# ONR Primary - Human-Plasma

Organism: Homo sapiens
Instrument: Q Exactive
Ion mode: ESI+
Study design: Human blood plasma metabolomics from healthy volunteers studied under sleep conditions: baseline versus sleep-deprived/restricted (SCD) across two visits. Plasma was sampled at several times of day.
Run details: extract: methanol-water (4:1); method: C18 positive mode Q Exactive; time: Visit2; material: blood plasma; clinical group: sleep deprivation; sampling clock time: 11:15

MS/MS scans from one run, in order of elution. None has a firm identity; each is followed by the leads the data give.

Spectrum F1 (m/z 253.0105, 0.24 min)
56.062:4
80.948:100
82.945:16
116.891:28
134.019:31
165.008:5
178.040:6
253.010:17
Likely inorganic or metal-containing ion. Confidence 0.80.

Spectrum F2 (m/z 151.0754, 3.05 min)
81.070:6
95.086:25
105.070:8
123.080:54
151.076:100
Ion C9H11O2+, likely [M+H]+ of C9H10O2; structure open. Confidence 0.70.
Possible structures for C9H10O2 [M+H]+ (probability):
- 2-Ethyl-4-(2-furanyl)-2-propenal, CCC(C=O)=Cc1ccco1, p=12%
- 2-methyl-3-(3-methylfuran-2-yl)prop-2-enal, CC(C=O)=Cc1occc1C, p=6%
- none of these, p=82%
Fragment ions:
- 151.076 = precursor
- 123.080 = C8H11O+
- 105.070 = C8H9+
- 95.086 = C7H11+
- 81.070 = C6H9+

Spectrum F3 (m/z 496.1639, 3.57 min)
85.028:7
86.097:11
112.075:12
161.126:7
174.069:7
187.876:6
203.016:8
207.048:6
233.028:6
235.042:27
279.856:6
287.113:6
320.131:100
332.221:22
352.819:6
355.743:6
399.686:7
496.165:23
Losses from the precursor: C6H8O6 to 320.131. Small ions: 112.075 C6H10NO+, 86.097 C5H12N+, 85.028 C4H5O2+.

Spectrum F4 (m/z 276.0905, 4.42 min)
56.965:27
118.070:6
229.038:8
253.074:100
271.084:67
Likely metal adduct ion. Confidence 0.69.

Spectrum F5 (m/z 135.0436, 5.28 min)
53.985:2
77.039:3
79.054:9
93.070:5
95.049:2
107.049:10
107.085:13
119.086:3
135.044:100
Composition C8H7O2+; not identified further. Confidence 1.00.
Fragment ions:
- 135.044 = precursor
- 107.049 = C7H7O+
- 79.054 = C6H7+
- 77.039 = C6H5+

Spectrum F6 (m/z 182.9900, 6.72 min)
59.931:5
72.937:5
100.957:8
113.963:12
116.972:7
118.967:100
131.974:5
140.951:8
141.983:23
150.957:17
Likely inorganic or metal-containing ion. Confidence 0.80.

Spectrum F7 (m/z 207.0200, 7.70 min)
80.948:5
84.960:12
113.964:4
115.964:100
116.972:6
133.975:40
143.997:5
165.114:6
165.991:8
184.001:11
Likely inorganic or metal-containing ion. This scan alone may not settle the call. Confidence 0.78.

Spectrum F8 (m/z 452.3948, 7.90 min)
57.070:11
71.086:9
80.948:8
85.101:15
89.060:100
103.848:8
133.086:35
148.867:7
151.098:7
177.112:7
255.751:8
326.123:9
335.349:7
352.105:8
Tentatively CCCCCCCCCCCCCCOCCOCCOCCOCCOCCO or a related isomer (C24H50O6, [M+NH4]+). Class: Organooxygen compounds. Confidence 0.63.
Possible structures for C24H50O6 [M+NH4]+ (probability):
- CCCCCCCCCCCCCCOCCOCCOCCOCCOCCO, p=63%
- none of these, p=37%
Fragment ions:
- 85.101 = C6H13+
- 71.086 = C5H11+
- 57.070 = C4H9+
